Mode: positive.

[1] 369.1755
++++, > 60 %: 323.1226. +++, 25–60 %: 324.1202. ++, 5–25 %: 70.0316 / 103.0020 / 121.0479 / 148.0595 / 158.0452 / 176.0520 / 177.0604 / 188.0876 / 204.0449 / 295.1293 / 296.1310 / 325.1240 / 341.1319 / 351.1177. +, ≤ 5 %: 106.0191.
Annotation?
Neutral losses: C2H7N to 324.1202. Small ions: 103.0020 C3H3O4+. RT = 2.0 min

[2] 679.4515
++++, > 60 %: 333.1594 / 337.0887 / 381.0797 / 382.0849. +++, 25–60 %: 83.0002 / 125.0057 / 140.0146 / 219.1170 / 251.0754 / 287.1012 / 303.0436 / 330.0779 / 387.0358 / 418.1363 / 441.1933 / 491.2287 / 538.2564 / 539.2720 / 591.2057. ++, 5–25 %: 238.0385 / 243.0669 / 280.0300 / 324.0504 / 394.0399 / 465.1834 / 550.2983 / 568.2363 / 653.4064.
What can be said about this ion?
Best ion formula, uncertain: C33H68NaO12+. This ion alone may not settle the call. RT = 2.2 min

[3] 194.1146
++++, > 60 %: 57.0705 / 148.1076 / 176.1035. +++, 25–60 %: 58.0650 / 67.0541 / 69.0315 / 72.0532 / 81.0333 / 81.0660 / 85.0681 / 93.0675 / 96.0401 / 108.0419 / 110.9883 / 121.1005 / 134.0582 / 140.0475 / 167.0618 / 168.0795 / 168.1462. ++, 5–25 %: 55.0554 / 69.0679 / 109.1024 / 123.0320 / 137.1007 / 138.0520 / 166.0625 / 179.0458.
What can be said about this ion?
Neutral losses: H2O to 176.1035, C4H8 to 138.0520. Small ions: 109.1024 C8H13+, 67.0541 C5H7+, 58.0650 C3H8N+, 57.0705 C4H9+, 55.0554 C4H7+. Tentative formulas, best first: C9H17NNaO2+, score 0.08. RT = 1.9 min

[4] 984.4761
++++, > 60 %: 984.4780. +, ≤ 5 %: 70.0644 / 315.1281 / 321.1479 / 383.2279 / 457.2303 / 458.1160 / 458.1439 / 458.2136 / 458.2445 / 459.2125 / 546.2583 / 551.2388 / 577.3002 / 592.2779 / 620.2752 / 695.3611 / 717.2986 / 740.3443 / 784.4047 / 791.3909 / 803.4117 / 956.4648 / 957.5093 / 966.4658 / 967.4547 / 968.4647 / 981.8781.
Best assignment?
Neutral losses: NH3 to 967.4547, H2O to 966.4658. Small ions: 70.0644 C4H8N+. Possible markers: 70.0644 (proline immonium). RT = 1.6 min

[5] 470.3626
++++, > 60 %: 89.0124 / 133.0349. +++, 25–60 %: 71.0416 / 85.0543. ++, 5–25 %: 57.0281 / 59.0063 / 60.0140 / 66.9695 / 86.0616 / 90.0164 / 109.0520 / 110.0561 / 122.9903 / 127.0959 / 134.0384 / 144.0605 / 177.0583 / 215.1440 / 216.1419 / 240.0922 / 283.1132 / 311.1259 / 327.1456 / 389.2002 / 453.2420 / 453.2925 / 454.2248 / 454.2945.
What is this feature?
Best ion formula, uncertain: C23H52NO8+. A better scan would help confirm this. Some main peaks are unassigned, so the spectrum may be mixed. RT = 2.2 min

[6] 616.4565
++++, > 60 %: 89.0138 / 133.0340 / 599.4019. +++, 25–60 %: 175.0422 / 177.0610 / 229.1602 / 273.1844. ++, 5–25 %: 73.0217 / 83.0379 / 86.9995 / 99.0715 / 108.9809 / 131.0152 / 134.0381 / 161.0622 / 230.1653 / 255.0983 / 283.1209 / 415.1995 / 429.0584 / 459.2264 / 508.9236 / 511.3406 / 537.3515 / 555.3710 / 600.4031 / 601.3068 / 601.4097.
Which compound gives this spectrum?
The ion is C30H66NO11+. A better scan would help confirm this. RT = 2.3 min

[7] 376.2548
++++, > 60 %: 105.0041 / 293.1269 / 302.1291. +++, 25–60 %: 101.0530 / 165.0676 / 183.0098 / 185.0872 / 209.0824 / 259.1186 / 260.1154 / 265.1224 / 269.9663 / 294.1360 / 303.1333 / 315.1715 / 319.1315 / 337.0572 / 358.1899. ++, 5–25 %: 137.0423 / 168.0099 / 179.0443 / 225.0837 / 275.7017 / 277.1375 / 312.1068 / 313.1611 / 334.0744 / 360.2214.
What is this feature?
Best ion formula, uncertain: C21H34N3O3+. A better scan would help confirm this. RT = 2.1 min

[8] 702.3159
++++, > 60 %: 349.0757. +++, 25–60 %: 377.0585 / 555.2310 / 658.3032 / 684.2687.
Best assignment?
Best ion formula, uncertain: C34H45N7NaO8+. This ion alone may not settle the call. RT = 1.6 min

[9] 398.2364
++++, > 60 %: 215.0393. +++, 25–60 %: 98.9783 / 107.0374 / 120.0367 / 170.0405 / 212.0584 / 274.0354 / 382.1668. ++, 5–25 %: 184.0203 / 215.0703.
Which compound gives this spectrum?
The ion is C21H33N3NaO3+. This ion alone may not settle the call. RT = 2.1 min

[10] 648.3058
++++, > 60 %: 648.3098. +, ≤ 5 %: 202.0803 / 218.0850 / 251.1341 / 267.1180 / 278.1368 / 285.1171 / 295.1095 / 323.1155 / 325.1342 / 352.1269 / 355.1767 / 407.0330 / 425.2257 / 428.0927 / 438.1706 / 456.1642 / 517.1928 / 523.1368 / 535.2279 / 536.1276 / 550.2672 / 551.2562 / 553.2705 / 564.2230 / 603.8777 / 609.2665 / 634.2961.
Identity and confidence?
Best ion formula, uncertain: C31H43N7NaO7+. This ion alone may not settle the call. RT = 1.7 min.
Annotated peaks: m/z 648.3098 precursor | m/z 634.2961 C30H41N7NaO7+ loss of CH2 | m/z 407.0330 C15H8N6NaO7+

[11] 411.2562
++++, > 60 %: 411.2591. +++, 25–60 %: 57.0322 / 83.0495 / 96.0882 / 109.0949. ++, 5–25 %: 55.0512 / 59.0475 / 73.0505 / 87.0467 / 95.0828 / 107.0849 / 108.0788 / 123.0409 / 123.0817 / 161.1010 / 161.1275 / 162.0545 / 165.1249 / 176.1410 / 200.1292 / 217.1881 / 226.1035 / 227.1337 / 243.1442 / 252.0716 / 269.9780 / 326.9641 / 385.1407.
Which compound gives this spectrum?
Small ions: 123.0817 C8H11O+, 59.0475 C3H7O+, 57.0322 C3H5O+. RT = 2.3 min

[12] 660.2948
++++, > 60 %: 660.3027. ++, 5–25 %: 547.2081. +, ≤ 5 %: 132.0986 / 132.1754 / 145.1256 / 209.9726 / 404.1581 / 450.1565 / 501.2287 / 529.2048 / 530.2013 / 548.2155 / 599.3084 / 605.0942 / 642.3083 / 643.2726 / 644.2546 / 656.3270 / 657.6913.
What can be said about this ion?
[M+Na]+ of C33H43N5O8; a weak lead is CC(C)CC(N)C(=O)N1CCCC1C(=O)NC(Cc1ccccc1)C(=O)NC(Cc1ccccc1)C(=O)NC(CC(=O)O)C(=O)O or something close to it. RT = 1.6 min.
Annotated peaks: m/z 660.3027 precursor | m/z 643.2726 C33H40N4NaO8+ loss of NH3
Ranked candidates for C33H43N5O8 [M+Na]+: CC(C)CC(N)C(=O)N1CCCC1C(=O)NC(Cc1ccccc1)C(=O)NC(Cc1ccccc1)C(=O)NC(CC(=O)O)C(=O)O 52% | none of these 48%

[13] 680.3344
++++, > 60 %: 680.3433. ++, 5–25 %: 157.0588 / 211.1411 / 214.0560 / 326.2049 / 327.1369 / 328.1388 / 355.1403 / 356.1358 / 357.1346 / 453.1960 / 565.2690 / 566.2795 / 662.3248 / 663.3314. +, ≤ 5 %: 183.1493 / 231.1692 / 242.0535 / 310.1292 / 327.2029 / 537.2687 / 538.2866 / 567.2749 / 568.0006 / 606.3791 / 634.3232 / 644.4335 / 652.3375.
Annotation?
Best ion formula, uncertain: C34H46N7O8+. RT = 1.7 min.
Annotated peaks: m/z 680.3433 precursor | m/z 662.3248 C34H44N7O7+ loss of H2O | m/z 565.2690 C30H37N4O7+ | m/z 231.1692 C11H23N2O3+ | m/z 211.1411 C6H19N4O4+ | m/z 183.1493 C10H19N2O+

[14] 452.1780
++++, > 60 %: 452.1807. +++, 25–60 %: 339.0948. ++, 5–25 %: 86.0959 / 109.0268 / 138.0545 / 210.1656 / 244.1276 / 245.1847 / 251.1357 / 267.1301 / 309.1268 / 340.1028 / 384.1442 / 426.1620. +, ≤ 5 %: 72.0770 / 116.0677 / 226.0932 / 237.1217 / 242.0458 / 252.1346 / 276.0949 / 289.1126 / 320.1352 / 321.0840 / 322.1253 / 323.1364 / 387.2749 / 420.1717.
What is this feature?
Neutral losses: C5H7NO3 to 323.1364, C5H8O4 to 320.1352. Small ions: 86.0959 C5H12N+. Possible markers: 86.0959 (leucine or isoleucine immonium). RT = 1.5 min

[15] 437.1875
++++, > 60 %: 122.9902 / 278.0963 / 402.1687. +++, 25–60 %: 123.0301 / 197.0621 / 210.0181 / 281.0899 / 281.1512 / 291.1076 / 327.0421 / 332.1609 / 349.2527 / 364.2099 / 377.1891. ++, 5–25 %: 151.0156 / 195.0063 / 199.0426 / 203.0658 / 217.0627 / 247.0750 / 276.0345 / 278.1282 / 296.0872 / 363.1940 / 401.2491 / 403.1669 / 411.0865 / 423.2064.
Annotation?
Best ion formula, uncertain: C24H30NaO6+. This ion alone may not settle the call. RT = 2.1 min

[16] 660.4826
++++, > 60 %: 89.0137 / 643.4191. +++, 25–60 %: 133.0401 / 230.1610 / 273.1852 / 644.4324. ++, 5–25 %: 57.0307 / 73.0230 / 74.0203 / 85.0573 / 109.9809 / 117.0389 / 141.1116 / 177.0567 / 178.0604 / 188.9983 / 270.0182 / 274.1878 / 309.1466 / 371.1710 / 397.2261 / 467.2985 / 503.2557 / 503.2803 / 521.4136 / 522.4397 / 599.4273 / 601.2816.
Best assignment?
Best ion formula, uncertain: C32H70NO12+. A better scan would help confirm this. Some main peaks are unassigned, so the spectrum may be mixed. RT = 2.3 min

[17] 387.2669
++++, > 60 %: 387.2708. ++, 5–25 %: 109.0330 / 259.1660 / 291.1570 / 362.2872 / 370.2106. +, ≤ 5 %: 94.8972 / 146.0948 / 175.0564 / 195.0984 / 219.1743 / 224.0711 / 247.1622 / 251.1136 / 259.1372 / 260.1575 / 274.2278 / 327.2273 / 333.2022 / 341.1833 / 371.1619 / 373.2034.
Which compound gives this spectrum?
Best ion formula, uncertain: C19H40NaO6+. This ion alone may not settle the call. RT = 2.3 min

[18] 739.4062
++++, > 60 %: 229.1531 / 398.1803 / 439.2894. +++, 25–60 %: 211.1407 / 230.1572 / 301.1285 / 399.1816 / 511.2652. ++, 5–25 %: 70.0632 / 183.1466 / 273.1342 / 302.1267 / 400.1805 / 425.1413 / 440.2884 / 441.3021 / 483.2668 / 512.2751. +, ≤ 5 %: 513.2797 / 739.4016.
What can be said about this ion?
Best ion formula, uncertain: C37H55N8O8+. A better scan would help confirm this. RT = 1.8 min

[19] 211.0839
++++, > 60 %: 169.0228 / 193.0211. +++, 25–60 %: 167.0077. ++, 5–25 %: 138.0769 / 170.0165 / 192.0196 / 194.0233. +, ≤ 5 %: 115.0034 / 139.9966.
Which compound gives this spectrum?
Best ion formula, uncertain: C13H11N2O+. A better scan would help confirm this. RT = 1.9 min

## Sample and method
Organism: Antarctic bacteria
MS platform: Agilent QTOF
Preparation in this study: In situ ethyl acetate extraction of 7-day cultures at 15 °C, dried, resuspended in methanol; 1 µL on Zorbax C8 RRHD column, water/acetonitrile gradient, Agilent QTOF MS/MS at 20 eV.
Treatment: sodium nitroprusside (SNP)
Medium: SBD
Title: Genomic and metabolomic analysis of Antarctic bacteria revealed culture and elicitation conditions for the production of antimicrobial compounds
